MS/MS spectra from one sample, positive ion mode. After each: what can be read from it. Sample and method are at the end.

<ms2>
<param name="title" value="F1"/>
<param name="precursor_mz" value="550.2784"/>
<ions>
<ion mz="119.047" intensity="3"/>
<ion mz="119.086" intensity="42" ion="C9H11+"/>
<ion mz="265.105" intensity="8"/>
<ion mz="399.183" intensity="11" ion="C26H25NO3+•"/>
<ion mz="413.162" intensity="7" ion="C23H25O7+"/>
<ion mz="533.251" intensity="100" ion="C32H37O7+ (loss of NH3)"/>
<ion mz="550.279" intensity="44" ion="C32H40NO7+ (precursor)"/>
</ions>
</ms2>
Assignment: Best ion formula, uncertain: C32H40NO7+. RT 83 s.

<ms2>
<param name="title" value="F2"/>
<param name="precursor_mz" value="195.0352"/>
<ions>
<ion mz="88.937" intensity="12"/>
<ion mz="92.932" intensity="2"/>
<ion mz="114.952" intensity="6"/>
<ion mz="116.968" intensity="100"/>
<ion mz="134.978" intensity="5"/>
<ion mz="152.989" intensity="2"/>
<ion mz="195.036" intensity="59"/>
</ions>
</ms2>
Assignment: Likely inorganic or metal-containing ion. RT 53 s.

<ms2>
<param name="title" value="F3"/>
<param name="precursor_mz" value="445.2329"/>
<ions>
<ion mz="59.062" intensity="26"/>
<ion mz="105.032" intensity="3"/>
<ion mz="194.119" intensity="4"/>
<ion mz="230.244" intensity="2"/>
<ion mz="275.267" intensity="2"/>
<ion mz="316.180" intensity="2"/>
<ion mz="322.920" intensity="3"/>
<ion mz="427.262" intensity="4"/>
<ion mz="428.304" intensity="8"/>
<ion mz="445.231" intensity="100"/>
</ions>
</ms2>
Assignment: Best ion formula, uncertain: C20H39NaO7P+. This spectrum alone may not be enough to confirm it. RT 55 s.

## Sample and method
Organism: Homo sapiens
Study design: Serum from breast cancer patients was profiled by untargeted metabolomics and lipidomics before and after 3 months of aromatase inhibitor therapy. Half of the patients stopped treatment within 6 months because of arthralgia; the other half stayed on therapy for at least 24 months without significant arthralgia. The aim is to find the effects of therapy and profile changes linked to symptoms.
Run details: run type: standard; material: lipid standards; method: positive mode
Project: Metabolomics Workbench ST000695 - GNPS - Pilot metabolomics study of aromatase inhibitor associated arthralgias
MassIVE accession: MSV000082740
